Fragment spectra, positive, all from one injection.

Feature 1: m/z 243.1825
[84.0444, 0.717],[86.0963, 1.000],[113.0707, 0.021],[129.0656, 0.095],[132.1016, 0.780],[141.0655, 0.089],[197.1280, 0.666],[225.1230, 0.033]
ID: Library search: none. Formula: undetermined. Low-mass fragments fit 141.0655 C6H9N2O2+, 129.0656 C5H9N2O2+, 86.0963 C5H12N+, 84.0444 C4H6NO+. RT 1.8 min.

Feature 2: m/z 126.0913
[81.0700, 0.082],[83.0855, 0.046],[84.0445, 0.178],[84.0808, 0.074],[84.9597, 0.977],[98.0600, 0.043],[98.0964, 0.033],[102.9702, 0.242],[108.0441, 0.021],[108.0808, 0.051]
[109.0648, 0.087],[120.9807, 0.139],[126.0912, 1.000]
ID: Ion formula C7H12NO+; adduct and structure open. Some main peaks are unassigned, so the spectrum may be mixed. RT 1.9 min.

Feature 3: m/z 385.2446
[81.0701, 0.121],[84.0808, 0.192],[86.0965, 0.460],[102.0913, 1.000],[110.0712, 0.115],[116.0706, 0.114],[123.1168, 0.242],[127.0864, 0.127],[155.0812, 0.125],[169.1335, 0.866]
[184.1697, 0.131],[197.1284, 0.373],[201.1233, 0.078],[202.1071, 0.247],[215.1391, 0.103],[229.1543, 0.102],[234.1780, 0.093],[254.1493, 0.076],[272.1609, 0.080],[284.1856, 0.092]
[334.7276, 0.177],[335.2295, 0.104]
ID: Ion formula probably C18H33N4O5+. This scan alone may not settle the call. Confidence 0.73. RT 2.0 min.
Assigned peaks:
335.2295 = C14H31N4O5+ (C4H2 lost)
284.1856 = C15H26NO4+
272.1609 = C12H22N3O4+
254.1493 = C12H20N3O3+
229.1543 = C11H21N2O3+
215.1391 = C10H19N2O3+
202.1071 = C9H16NO4+
201.1233 = C9H17N2O3+
197.1284 = C10H17N2O2+
184.1697 = C11H22NO+
169.1335 = C9H17N2O+
155.0812 = C7H11N2O2+
127.0864 = C6H11N2O+
123.1168 = C9H15+
116.0706 = C5H10NO2+
110.0712 = C5H8N3+
102.0913 = C5H12NO+
86.0965 = C5H12N+
84.0808 = C5H10N+
81.0701 = C6H9+

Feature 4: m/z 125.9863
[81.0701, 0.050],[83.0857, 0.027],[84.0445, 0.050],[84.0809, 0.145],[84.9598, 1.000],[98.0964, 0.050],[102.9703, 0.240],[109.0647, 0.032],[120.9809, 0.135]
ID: Reads as calcium adduct ion (CaC3H4NO2+). Confidence 0.65. RT 2.0 min.

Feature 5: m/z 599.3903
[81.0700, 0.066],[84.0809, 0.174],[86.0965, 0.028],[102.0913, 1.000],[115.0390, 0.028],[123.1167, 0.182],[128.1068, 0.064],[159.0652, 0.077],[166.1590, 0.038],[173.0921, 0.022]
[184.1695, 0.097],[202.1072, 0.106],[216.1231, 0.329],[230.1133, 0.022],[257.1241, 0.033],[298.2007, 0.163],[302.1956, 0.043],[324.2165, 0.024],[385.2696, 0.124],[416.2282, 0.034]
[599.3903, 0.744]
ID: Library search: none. Candidate ion formulas, none certain: C31H55N2O9+ 0.23. Low-mass fragments fit 123.1167 C9H15+, 102.0913 C5H12NO+, 84.0809 C5H10N+, 81.0700 C6H9+. RT 2.0 min.

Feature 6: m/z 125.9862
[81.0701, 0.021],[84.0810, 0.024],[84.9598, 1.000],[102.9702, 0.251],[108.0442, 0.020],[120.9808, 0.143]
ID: Reads as calcium adduct ion (CaC3H4NO2+). Confidence 0.65. RT 2.1 min.

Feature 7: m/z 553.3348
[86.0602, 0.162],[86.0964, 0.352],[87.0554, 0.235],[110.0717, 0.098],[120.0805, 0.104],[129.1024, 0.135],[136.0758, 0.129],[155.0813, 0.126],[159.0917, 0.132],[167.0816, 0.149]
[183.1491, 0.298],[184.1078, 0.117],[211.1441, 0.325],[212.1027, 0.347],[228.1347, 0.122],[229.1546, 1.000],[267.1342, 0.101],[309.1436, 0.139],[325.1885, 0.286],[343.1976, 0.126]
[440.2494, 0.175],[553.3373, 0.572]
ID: Ion formula probably C26H45N6O7+. This scan alone may not settle the call. Confidence 0.66. RT 2.2 min.
Assigned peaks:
553.3373 = C26H45N6O7+ precursor
440.2494 = C20H34N5O6+
343.1976 = C15H27N4O5+
309.1436 = C15H21N2O5+
229.1546 = C11H21N2O3+
228.1347 = C10H18N3O3+
212.1027 = C9H14N3O3+
211.1441 = C11H19N2O2+
184.1078 = C8H14N3O2+
183.1491 = C10H19N2O+
167.0816 = C8H11N2O2+
159.0917 = C10H11N2+
155.0813 = C7H11N2O2+
136.0758 = C8H10NO+
129.1024 = C6H13N2O+
120.0805 = C8H10N+
110.0717 = C5H8N3+
87.0554 = C3H7N2O+
86.0964 = C5H12N+
86.0602 = C4H8NO+

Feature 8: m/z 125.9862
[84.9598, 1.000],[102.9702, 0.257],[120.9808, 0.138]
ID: Reads as calcium adduct ion (CaC3H4NO2+). Confidence 0.65. RT 2.2 min.

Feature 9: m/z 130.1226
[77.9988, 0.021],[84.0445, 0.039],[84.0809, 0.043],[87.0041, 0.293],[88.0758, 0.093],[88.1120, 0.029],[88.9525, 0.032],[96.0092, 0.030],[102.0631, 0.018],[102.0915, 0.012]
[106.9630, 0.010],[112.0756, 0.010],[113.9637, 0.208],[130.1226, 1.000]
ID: C7H16NO+; most likely C7H15NO as [M+H]+. No structure assigned. RT 2.2 min.

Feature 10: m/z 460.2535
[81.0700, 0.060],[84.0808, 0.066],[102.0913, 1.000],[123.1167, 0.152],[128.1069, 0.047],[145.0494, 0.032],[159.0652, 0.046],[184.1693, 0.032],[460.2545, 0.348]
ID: Ion formula probably C22H38NO9+. This scan alone may not settle the call. Confidence 0.73. RT 2.4 min.
Ranked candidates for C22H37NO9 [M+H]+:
COC(=O)CCC(=O)OCCOC(=O)CCC(=O)OCCN1C(C)(C)CC(O)CC1(C)C (in silico): 0.11
none of these: 0.89
Assigned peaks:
460.2545 = C22H38NO9+ precursor
159.0652 = C7H11O4+
128.1069 = C7H14NO+
123.1167 = C9H15+
102.0913 = C5H12NO+
84.0808 = C5H10N+
81.0700 = C6H9+

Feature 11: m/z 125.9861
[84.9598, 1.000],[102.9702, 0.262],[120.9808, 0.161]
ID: Reads as calcium adduct ion (CaC3H4NO2+). Confidence 0.65. RT 2.4 min.

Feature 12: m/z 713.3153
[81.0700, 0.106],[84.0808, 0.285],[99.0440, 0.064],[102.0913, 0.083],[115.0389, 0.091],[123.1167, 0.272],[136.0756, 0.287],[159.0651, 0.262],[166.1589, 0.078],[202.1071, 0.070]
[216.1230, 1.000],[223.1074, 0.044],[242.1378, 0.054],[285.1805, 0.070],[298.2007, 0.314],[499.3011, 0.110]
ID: C34H45N6O11+; most likely C34H44N6O11 as [M+H]+. No structure assigned. This scan alone may not settle the call. Confidence 0.84. RT 2.4 min.
Ranked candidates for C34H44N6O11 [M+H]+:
CC(C)CC(NC(=O)C1CCC(=O)N1)C(=O)NC(CO)C(=O)NC(Cc1ccc(O)cc1)C(=O)NCC(=O)NC(Cc1ccc(O)cc1)C(=O)O (in silico): 0.11
CCC(C)C(NC(=O)C1CCC(=O)N1)C(=O)NC(CO)C(=O)NC(Cc1ccc(O)cc1)C(=O)NCC(=O)NC(Cc1ccc(O)cc1)C(=O)O (in silico): 0.03
none of these: 0.86
Assigned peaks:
298.2007 = C16H28NO4+
285.1805 = C14H25N2O4+
242.1378 = C12H20NO4+
223.1074 = C11H15N2O3+
216.1230 = C10H18NO4+
202.1071 = C9H16NO4+
166.1589 = C11H20N+
159.0651 = C7H11O4+
136.0756 = C8H10NO+
123.1167 = C9H15+
115.0389 = C5H7O3+
102.0913 = C5H12NO+
99.0440 = C5H7O2+
84.0808 = C5H10N+
81.0700 = C6H9+

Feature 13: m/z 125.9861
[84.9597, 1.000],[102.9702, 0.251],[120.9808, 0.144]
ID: Reads as calcium adduct ion (CaC3H4NO2+). Confidence 0.65. RT 2.5 min.

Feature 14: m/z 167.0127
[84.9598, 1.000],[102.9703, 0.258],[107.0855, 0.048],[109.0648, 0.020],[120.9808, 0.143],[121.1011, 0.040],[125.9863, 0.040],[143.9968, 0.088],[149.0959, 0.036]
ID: Likely inorganic or metal-containing ion. Confidence 0.80. RT 2.5 min.

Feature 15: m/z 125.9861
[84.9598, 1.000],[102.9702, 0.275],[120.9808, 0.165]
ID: Reads as calcium adduct ion (CaC3H4NO2+). Confidence 0.65. RT 2.6 min.

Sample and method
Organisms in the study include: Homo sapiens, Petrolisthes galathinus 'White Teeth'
MS platform: Q Exactive
Sample: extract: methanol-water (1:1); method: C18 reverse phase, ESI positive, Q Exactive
Dataset: phase2 1000 teeth
